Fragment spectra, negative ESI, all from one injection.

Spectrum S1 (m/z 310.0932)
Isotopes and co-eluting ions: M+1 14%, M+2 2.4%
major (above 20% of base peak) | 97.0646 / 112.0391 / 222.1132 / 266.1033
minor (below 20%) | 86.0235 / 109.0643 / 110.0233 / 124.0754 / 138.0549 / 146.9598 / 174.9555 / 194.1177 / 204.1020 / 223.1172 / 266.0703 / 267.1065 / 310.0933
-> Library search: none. Candidate ion formulas, none certain: C14H16NO7- 0.90. If right, neutral C14H17NO7, [M-H]-. Assuming C14H16NO7-: fragments: 266.1033 C13H16NO5-, 222.1132 C12H16NO3-, 194.1177 C11H16NO2-, 138.0549 C7H8NO2-, 124.0754 C7H10NO-, 112.0391 C5H6NO2-, 97.0646 C6H9O-. Mass differences fit CO2 to 266.1033. RT 5.3 min. Collision energy 40.

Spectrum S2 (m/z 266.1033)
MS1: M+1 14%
major (above 20% of base peak) | 97.0645 [C6H9O-] / 112.0391 [C5H6NO2-] / 217.7523 / 222.1128 [C12H16NO3-] / 266.1021 [C13H16NO5- precursor]
minor (below 20%) | 84.0443 [C4H6NO-] / 86.0234 [C3H4NO2-] / 87.0075 [C3H3O3-] / 110.0236 [C5H4NO2-] / 110.9864 / 116.9946 / 119.0102 / 128.9947 / 136.0159 [C7H4O3-•] / 138.0547 [C7H8NO2-] / 142.0967 / 142.9942 / 148.8886 / 150.0409 / 163.0002 / 164.9959 / 179.0337 [C9H7O4-] / 194.1174 [C11H16NO2-] / 203.0135 / 219.8450 / 234.0880
-> Tentative composition C13H16NO5-. Estimated probability 0.54. RT 5.3 min. Collision energy 40.

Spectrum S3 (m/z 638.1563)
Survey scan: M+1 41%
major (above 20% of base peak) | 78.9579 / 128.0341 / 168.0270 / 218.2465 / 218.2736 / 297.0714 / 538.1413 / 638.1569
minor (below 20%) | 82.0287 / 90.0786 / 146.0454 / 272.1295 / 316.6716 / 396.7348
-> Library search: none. Formula: undetermined. RT 5.1 min. Collision energy 40.

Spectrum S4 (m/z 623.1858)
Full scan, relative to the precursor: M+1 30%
major (above 20% of base peak) | 78.9577 / 128.0342 [C5H6NO3-] / 146.0452 / 623.1855 [C28H23N12O6- precursor]
minor (below 20%) | 102.0546 [C4H8NO2-] / 192.0859 / 307.0928 / 430.3847
-> Tentatively Pteroic acid, Nc1nc(O)c2nc(CNc3ccc(C(=O)O)cc3)cnc2n1 or a related isomer (C14H12N6O3, [2M-H]-). This ion alone may not settle the call. Estimated probability 0.68. RT 5.2 min. Collision energy 40.

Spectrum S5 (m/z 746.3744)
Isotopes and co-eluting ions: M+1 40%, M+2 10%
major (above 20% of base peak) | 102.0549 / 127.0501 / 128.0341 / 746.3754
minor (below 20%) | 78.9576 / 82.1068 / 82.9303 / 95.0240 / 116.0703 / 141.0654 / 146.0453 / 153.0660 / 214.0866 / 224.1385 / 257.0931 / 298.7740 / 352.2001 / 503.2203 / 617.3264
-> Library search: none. Formula: undetermined. Mass differences fit C5H7NO3 to 617.3264. RT 5.2 min. Collision energy 40.

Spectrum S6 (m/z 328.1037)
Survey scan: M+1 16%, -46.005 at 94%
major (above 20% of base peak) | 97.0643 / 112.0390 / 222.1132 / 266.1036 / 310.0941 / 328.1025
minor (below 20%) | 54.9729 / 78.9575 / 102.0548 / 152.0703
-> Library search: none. Formula: undetermined. Mass differences fit C6H8O6 to 152.0703. RT 5.3 min. Collision energy 40.

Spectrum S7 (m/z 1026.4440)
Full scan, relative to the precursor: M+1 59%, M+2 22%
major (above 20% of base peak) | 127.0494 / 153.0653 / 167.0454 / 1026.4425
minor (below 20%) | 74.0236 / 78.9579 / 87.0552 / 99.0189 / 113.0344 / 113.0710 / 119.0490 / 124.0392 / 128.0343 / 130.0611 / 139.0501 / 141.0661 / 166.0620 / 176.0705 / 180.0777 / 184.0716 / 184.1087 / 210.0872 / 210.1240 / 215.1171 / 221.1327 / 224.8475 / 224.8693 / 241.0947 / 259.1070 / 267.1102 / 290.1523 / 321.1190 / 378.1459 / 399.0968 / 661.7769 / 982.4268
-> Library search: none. Formula: undetermined. RT 5.3 min. Collision energy 40.

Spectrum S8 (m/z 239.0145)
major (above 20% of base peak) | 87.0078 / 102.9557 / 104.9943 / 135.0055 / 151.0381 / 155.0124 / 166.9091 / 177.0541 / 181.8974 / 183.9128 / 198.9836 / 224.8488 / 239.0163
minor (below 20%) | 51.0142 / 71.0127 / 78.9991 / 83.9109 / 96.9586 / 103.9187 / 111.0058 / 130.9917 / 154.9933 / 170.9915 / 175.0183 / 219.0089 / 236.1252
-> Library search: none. Formula: undetermined. The spectrum may be mixed. RT 5.2 min. Collision energy 40.

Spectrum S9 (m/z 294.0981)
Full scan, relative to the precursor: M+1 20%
major (above 20% of base peak) | 147.0439 [C9H7O2-] / 162.0412 / 164.0708 [C9H10NO2-] / 294.0991 [C14H16NO6- precursor]
minor (below 20%) | 53.0759 / 72.0079 [C2H2NO2-] / 85.0282 [C4H5O2-] / 87.0077 / 102.0550 [C4H8NO2-] / 120.0517 / 129.0182 [C5H5O4-] / 129.1021 / 133.0139 [C4H5O5-] / 146.0442 / 152.1914 / 158.9777
-> C14H16NO6-; most likely C14H17NO6 as [M-H]-. No structure assigned. Estimated probability 0.78. RT 5.2 min. Collision energy 40.

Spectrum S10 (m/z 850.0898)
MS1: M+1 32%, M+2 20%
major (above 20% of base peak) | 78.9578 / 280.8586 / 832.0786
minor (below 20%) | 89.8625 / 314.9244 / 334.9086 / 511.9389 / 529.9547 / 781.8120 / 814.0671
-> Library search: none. Formula: undetermined. Mass differences fit H2O to 832.0786, 2 H2O to 814.0671. RT 5.3 min. Collision energy 40.

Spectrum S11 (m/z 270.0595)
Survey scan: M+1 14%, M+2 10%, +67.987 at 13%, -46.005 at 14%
major (above 20% of base peak) | 59.0126 [C2H3O2-]
minor (below 20%) | 58.0285 [C2H4NO-] / 88.0393 [C3H6NO2-] / 92.9071 / 108.9911 / 114.0552 / 130.0498 [C5H8NO3-] / 142.0499 [C6H8NO3-] / 202.0720 [C8H12NO5-] / 206.9881 / 224.8523 / 270.0607 [C9H13NNaO7- precursor]
-> Tentative composition C9H13NNaO7-. This ion alone may not settle the call. Estimated probability 0.86. RT 5.2 min. Collision energy 40.

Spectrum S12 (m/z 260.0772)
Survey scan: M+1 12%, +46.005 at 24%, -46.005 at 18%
major (above 20% of base peak) | 85.0283 [C4H5O2-] / 88.0391 [C3H6NO2-] / 129.0182 [C5H5O4-] / 130.0499 [C5H8NO3-] / 221.9036 / 260.0778 [C10H14NO7- precursor]
minor (below 20%) | 116.1569 / 146.8444 / 147.0286 [C5H7O5-] / 158.9364
-> Tentative composition C10H14NO7-. Estimated probability 0.73. RT 5.1 min. Collision energy 40.

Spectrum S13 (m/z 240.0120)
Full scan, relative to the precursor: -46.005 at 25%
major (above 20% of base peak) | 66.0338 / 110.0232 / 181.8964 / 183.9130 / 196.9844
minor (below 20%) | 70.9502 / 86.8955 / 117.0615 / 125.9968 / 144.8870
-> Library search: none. Formula: undetermined. RT 5.1 min. Collision energy 40.

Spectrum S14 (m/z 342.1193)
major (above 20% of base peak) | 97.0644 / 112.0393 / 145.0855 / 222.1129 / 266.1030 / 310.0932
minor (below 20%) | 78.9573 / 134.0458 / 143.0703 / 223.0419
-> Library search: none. Candidate ion formulas, none certain: C16H24NO3S2- 0.39. RT 5.3 min. Collision energy 40.

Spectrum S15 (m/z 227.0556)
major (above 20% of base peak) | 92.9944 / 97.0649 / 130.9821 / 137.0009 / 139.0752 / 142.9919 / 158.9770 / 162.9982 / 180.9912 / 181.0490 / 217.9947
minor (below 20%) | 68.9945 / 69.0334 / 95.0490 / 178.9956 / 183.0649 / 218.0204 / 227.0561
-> Ion formula C10H11O6-; adduct and structure open. This ion alone may not settle the call. Much of the strong signal is not assigned to this ion. The spectrum may be mixed. RT 5.2 min. Collision energy 40.

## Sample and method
Source: Edwardsiella tarda
Mass spectrometer: Agilent 6470A
Run details: time: 5 h; medium: M9 minimal medium; material: Bacterial cells; strain: ATCC 15947; treatment: control (no arginine); chromatography: Normal phase; Agilent ZORBAX Eclipse Plus C18 (100 x 2.1 mm, 3.5 µm)
Data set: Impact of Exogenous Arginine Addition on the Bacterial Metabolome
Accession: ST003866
